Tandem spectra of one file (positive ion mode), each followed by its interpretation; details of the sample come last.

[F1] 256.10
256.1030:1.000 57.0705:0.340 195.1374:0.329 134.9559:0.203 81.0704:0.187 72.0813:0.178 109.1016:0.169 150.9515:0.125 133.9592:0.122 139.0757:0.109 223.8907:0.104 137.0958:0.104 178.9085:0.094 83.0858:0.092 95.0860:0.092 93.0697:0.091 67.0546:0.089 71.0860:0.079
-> By mass alone: 139.0757 C8H11O2+, 137.0958 C9H13O+, 109.1016 C8H13+, 95.0860 C7H11+, 93.0697 C7H9+, 83.0858 C6H11+, 81.0704 C6H9+, 72.0813 C4H10N+, 71.0860 C5H11+, 67.0546 C5H7+, 57.0705 C4H9+. RT 4.0 min.

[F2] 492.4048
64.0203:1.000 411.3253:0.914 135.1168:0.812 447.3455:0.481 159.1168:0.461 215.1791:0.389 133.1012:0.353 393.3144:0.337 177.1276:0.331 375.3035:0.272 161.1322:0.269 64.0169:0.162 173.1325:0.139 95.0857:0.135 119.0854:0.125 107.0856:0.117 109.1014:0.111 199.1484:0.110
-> By mass alone: 173.1325 C13H17+, 161.1322 C12H17+, 159.1168 C12H15+, 135.1168 C10H15+, 133.1012 C10H13+, 119.0854 C9H11+, 109.1014 C8H13+, 107.0856 C8H11+, 95.0857 C7H11+. RT 4.1 min.

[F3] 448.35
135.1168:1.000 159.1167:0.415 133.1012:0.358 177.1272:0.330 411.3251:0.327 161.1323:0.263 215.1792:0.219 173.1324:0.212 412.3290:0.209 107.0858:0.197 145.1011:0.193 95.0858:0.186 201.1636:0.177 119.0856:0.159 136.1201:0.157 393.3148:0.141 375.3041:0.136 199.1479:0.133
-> Tentative composition C28H47O4+. What was isolated is the M+1 isotope of that ion. (p = 0.89). RT 4.1 min.

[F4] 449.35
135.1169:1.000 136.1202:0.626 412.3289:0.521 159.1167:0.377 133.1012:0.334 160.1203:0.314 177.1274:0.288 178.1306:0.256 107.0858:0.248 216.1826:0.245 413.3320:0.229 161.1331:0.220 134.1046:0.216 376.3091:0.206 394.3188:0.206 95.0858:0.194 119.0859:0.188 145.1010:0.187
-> By mass alone: 161.1331 C12H17+, 159.1167 C12H15+, 145.1010 C11H13+, 135.1169 C10H15+, 133.1012 C10H13+, 119.0859 C9H11+, 107.0858 C8H11+, 95.0858 C7H11+. RT 4.1 min.

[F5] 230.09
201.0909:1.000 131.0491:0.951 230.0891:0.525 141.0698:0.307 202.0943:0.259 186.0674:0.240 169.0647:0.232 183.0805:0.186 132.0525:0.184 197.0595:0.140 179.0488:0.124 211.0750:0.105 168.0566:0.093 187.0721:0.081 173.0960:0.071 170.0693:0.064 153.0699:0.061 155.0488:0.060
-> [M+H]+ of C14H12O3, probably Desmethoxyyangonin, COc1cc(C=Cc2ccccc2)oc(=O)c1. Class: Kavalactones. What was isolated is the M+1 isotope of that ion. (p = 0.77). RT 4.2 min.

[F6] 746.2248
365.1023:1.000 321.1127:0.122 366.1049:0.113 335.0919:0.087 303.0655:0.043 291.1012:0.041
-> Not annotated. RT 4.4 min.

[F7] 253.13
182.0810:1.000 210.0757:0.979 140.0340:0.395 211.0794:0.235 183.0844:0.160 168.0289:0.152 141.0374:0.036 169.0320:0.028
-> By mass alone: 140.0340 C6H6NO3+. RT 4.6 min.

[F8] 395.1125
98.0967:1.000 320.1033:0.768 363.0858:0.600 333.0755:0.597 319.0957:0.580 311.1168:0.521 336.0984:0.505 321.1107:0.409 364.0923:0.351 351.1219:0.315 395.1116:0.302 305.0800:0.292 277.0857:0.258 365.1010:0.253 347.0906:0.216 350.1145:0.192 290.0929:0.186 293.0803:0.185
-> By mass alone: 98.0967 C6H12N+. RT 4.6 min.

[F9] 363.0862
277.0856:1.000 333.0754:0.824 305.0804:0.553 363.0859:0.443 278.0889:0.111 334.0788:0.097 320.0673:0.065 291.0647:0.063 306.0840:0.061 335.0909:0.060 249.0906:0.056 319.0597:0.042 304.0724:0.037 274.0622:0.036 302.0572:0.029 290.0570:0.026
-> Not annotated. RT 4.6 min.

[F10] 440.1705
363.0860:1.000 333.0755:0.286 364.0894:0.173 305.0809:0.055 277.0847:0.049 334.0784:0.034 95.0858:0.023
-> No confident match or formula. RT 4.6 min.

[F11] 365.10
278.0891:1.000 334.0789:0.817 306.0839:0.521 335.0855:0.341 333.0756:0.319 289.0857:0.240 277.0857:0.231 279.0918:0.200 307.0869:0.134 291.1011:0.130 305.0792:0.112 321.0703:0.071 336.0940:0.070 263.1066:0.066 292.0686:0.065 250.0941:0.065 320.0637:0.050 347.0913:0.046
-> No confident match or formula. RT 4.6 min.

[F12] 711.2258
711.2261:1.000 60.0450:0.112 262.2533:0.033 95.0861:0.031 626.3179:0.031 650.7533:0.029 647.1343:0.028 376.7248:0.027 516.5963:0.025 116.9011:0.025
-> By mass alone: 95.0861 C7H11+, 60.0450 C2H6NO+. RT 4.9 min.

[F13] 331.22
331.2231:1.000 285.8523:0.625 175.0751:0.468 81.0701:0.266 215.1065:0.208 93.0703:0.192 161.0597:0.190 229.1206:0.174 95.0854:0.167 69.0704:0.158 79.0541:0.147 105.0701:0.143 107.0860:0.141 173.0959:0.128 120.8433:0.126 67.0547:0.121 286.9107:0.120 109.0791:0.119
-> By mass alone: 107.0860 C8H11+, 105.0701 C8H9+, 95.0854 C7H11+, 93.0703 C7H9+, 81.0701 C6H9+, 79.0541 C6H7+, 69.0704 C5H9+, 67.0547 C5H7+. RT 4.9 min.

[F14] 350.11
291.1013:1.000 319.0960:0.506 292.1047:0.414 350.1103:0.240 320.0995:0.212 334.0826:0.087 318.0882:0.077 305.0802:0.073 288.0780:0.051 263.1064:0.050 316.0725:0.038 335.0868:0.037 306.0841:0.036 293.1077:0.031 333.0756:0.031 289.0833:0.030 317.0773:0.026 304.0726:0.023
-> Tentative composition C21H17O5+. What was isolated is the M+1 isotope of that ion. (p = 0.84). RT 5.0 min.

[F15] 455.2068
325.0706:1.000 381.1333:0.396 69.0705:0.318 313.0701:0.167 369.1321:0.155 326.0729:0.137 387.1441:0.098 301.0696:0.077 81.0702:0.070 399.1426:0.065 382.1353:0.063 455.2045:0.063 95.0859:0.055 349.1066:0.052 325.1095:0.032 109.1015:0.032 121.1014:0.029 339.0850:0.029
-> By mass alone: 95.0859 C7H11+, 81.0702 C6H9+, 69.0705 C5H9+. RT 5.0 min.

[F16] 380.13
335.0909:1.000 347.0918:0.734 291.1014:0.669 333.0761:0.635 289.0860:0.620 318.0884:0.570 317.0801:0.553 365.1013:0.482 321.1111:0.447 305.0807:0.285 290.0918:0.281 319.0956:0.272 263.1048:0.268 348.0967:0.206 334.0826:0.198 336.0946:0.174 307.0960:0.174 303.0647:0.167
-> No confident match or formula. RT 5.1 min.

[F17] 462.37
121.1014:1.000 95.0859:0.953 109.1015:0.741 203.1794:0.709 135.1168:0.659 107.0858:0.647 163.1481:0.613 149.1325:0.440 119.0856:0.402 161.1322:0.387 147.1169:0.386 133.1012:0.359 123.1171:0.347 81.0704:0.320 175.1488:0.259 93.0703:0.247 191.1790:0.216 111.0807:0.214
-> By mass alone: 163.1481 C12H19+, 161.1322 C12H17+, 149.1325 C11H17+, 147.1169 C11H15+, 135.1168 C10H15+, 133.1012 C10H13+, 123.1171 C9H15+, 119.0856 C9H11+, 111.0807 C7H11O+, 109.1015 C8H13+, 107.0858 C8H11+, 95.0859 C7H11+, 93.0703 C7H9+, 81.0704 C6H9+. RT 5.1 min.

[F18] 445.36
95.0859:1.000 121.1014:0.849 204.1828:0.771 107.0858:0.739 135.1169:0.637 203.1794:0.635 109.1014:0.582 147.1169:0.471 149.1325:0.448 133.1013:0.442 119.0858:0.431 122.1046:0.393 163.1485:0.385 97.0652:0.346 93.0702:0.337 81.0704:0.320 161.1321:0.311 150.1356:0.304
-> By mass alone: 163.1485 C12H19+, 149.1325 C11H17+, 147.1169 C11H15+, 135.1169 C10H15+, 133.1013 C10H13+, 119.0858 C9H11+, 109.1014 C8H13+, 107.0858 C8H11+, 97.0652 C6H9O+, 95.0859 C7H11+, 93.0702 C7H9+, 81.0704 C6H9+. RT 5.1 min.

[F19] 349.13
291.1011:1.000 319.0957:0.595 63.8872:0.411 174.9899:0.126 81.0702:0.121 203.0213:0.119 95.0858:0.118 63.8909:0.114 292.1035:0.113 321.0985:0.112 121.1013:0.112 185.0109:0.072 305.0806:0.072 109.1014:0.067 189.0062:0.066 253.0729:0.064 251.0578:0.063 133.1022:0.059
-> By mass alone: 109.1014 C8H13+, 95.0858 C7H11+, 81.0702 C6H9+. RT 5.1 min.

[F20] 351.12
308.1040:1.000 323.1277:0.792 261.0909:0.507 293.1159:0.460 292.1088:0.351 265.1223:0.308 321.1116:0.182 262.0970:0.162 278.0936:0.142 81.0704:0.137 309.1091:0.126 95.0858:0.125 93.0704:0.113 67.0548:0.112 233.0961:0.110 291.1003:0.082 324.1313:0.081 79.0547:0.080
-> By mass alone: 95.0858 C7H11+, 93.0704 C7H9+, 81.0704 C6H9+, 79.0547 C6H7+, 67.0548 C5H7+. RT 5.2 min.

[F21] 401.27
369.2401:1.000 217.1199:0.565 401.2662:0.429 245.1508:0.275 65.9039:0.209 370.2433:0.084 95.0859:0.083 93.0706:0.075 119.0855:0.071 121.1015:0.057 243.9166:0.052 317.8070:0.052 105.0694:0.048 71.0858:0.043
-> By mass alone: 119.0855 C9H11+, 95.0859 C7H11+, 93.0706 C7H9+. RT 5.3 min.

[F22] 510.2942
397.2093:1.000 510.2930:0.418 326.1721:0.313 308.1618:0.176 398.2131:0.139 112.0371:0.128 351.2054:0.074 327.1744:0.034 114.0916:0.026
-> Unassigned. RT 5.4 min.

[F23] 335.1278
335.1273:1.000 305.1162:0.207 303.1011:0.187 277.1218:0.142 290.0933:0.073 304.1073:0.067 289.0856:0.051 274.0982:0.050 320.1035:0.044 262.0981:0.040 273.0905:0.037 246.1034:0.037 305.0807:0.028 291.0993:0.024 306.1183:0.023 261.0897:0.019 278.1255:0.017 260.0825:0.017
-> No confident match or formula. RT 5.5 min.

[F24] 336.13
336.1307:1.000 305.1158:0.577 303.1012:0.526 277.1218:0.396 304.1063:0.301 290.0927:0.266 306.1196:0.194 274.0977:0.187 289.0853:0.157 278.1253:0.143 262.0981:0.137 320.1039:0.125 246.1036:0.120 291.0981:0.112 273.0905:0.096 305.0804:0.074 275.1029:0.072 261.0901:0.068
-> Tentative composition C21H19O4+. What was isolated is the M+1 isotope of that ion. RT 5.5 min.

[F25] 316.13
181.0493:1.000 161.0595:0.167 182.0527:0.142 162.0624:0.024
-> No confident match or formula. RT 5.7 min.

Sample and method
Source: Euphorbiaceae
Mass spectrometer: Q-Exactive Plus
Study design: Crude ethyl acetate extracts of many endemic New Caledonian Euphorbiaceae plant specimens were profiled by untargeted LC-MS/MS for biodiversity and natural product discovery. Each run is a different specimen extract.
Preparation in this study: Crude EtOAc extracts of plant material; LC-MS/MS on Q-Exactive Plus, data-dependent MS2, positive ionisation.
Extract: ethyl acetate
Material: plant crude extract
Setting: New Caledonia
Method: Q-Exactive Plus, ddMS2, positive mode
Title: New Caledonian Euphorbiaceae part2
MassIVE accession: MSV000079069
